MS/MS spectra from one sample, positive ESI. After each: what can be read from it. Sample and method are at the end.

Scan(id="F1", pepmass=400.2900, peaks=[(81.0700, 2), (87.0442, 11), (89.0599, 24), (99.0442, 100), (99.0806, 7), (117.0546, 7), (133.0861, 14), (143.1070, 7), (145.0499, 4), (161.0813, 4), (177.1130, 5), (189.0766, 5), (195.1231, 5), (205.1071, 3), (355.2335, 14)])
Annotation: Losses from the precursor: C2H7N to 355.2335. Fragment formulas: 99.0442 C5H7O2+, 89.0599 C4H9O2+. C18H42NO8+; most likely C18H38O8 as [M+NH4]+. No structure assigned. Class: Organooxygen compounds. tR 263 s.

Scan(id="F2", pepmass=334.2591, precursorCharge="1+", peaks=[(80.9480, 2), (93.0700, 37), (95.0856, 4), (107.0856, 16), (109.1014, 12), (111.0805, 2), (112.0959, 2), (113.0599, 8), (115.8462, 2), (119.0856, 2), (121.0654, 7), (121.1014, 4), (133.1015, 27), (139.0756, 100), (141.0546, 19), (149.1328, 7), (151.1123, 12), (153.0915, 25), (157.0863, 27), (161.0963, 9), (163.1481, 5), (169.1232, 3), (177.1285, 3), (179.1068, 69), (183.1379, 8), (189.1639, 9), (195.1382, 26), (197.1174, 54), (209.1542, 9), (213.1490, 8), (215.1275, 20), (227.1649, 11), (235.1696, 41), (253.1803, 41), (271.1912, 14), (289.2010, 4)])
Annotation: Assigned ions: 235.1696 C15H23O2+, 179.1068 C11H15O2+, 139.0756 C8H11O2+. C17H36NO5+; most likely C17H32O5 as [M+NH4]+. No structure assigned. tR 279 s.

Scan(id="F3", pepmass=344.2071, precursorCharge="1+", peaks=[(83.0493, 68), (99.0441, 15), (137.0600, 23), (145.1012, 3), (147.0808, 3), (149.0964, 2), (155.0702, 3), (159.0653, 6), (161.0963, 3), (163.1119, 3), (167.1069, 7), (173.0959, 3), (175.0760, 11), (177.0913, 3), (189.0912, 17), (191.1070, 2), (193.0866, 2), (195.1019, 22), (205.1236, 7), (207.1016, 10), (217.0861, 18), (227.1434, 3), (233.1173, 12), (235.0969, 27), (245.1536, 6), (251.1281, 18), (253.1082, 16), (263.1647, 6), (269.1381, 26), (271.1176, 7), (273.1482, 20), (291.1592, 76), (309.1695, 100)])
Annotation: Losses from the precursor: H2O + NH3 to 309.1695. Fragment formulas: 309.1695 C17H25O5+, 291.1592 C17H23O4+, 83.0493 C5H7O+. C17H30NO6+; most likely C17H26O6 as [M+NH4]+. No structure assigned. tR 318 s.

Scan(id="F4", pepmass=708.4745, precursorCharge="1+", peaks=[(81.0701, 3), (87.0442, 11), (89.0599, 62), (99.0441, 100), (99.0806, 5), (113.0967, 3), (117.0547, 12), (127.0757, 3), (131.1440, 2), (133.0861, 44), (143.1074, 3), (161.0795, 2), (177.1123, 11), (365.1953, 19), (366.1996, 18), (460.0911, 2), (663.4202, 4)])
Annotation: Small ions: 133.0861 C6H13O3+, 117.0547 C5H9O3+, 99.0441 C5H7O2+, 89.0599 C4H9O2+, 87.0442 C4H7O2+. tR 337 s.

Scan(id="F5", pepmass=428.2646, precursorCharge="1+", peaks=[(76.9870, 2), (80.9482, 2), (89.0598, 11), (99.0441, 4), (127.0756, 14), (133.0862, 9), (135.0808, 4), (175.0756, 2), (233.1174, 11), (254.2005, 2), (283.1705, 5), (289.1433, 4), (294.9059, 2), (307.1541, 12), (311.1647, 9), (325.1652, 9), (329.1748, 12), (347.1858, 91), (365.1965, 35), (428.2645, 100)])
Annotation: Peaks explained: 365.1965 C20H29O6+, 347.1858 C20H27O5+, 127.0756 C7H11O2+. C22H38NO7+; most likely C22H34O7 as [M+NH4]+. No structure assigned. tR 344 s.

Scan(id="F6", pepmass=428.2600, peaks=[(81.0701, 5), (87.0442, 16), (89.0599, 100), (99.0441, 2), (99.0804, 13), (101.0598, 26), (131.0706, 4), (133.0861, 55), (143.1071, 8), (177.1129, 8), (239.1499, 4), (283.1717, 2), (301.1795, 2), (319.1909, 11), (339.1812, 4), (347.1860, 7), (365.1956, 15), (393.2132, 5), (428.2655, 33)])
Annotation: Small ions: 133.0861 C6H13O3+, 101.0598 C5H9O2+, 99.0804 C6H11O+, 89.0599 C4H9O2+, 87.0442 C4H7O2+. tR 360 s.

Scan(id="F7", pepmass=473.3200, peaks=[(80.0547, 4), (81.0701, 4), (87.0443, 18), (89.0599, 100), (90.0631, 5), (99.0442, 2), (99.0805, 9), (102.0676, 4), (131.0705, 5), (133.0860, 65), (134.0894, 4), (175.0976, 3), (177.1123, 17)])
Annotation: Small ions: 133.0860 C6H13O3+, 131.0705 C6H11O3+, 99.0805 C6H11O+, 89.0599 C4H9O2+, 87.0443 C4H7O2+. tR 367 s.

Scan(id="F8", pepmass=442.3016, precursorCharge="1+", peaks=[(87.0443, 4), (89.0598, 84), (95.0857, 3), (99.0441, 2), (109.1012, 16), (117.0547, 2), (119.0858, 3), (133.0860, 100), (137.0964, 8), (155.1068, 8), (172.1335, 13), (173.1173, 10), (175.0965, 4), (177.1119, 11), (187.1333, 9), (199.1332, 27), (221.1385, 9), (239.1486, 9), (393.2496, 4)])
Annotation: Formula candidates: C20H44NO9+ (score 0.82, explains 98%). If C20H44NO9+: fragments: 199.1332 C11H19O3+, 133.0860 C6H13O3+, 109.1012 C8H13+, 89.0598 C4H9O2+. tR 394 s.

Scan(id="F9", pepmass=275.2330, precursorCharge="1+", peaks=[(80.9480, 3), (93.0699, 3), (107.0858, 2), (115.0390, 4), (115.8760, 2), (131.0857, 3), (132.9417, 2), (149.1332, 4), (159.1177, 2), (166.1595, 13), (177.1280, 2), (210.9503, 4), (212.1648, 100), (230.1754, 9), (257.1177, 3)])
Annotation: Fragments: 230.1754 C12H24NO3+, 212.1648 C12H22NO2+, 166.1595 C11H20N+. C14H31N2O3+; most likely C14H27NO3 as [M+NH4]+. No structure assigned. tR 396 s.
Structure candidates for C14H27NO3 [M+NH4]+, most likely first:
12-(dimethylamino)-12-oxododecanoic acid, CN(C)C(=O)CCCCCCCCCCC(=O)O (0.25)
12-(ethylamino)-12-oxododecanoic acid, CCNC(=O)CCCCCCCCCCC(=O)O (0.21)
N-Lauroylglycine, CCCCCCCCCCCC(=O)NCC(=O)O (0.03)
something else (0.51)

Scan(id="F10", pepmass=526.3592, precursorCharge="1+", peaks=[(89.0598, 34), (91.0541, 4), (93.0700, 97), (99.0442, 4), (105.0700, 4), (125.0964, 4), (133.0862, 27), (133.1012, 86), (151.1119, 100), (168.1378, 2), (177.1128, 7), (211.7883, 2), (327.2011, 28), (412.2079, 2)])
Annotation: Peaks explained: 151.1119 C10H15O+, 133.1012 C10H13+, 93.0700 C7H9+, 89.0598 C4H9O2+. Best ion formula, uncertain: C25H52NO10+. tR 426 s.

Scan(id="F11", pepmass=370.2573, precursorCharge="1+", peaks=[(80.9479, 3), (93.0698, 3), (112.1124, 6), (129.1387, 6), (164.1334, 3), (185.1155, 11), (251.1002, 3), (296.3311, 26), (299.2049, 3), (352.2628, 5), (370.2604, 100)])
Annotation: Small ions: 129.1387 C7H17N2+, 112.1124 C7H14N+, 93.0698 C7H9+. tR 509 s.

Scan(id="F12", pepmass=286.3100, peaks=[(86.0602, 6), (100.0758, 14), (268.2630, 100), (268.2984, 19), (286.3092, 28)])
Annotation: Small ions: 86.0602 C4H8NO+. tR 568 s.

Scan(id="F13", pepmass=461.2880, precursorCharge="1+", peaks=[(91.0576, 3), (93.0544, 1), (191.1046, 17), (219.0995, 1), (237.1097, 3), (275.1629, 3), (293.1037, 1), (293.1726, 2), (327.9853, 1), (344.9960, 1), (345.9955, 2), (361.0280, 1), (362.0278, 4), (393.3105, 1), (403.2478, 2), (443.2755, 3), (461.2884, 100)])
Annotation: Fragments: 275.1629 C15H24NaO3+, 237.1097 C11H18NaO4+, 191.1046 C10H16NaO2+. Best ion formula, uncertain: C25H42NaO6+. tR 575 s.

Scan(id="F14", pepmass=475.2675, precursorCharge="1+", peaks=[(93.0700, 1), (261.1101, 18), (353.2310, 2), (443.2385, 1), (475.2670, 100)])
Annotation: Fragments: 353.2310 C18H34NaO5+, 261.1101 C13H18NaO4+. Best ion formula, uncertain: C25H40NaO7+. tR 645 s.

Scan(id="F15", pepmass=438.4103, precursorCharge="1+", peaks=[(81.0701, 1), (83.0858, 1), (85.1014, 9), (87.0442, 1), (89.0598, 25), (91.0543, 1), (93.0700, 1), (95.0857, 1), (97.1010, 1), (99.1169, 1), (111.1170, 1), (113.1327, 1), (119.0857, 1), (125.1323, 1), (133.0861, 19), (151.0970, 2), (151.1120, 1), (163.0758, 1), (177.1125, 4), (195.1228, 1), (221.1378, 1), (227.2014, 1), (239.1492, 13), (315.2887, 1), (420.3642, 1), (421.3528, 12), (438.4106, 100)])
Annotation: Small ions: 133.0861 C6H13O3+, 89.0598 C4H9O2+, 85.1014 C6H13+. tR 648 s.

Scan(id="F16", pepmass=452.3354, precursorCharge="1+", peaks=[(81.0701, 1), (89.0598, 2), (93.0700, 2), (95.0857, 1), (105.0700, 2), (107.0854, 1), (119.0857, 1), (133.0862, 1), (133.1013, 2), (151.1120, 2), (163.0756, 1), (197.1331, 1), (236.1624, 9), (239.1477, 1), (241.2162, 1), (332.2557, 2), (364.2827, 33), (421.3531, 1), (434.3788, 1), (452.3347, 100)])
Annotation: Small ions: 151.1120 C10H15O+, 133.1013 C10H13+, 105.0700 C8H9+, 93.0700 C7H9+, 89.0598 C4H9O2+. tR 650 s.

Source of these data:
Source given for the study: environmental samples
Instrument: Q Exactive
Study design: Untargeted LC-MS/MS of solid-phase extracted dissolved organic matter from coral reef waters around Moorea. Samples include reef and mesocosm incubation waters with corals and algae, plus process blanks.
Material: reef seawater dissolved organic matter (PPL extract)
Setting: coral reef, Moorea
Extract: solid-phase extraction (PPL)
Project: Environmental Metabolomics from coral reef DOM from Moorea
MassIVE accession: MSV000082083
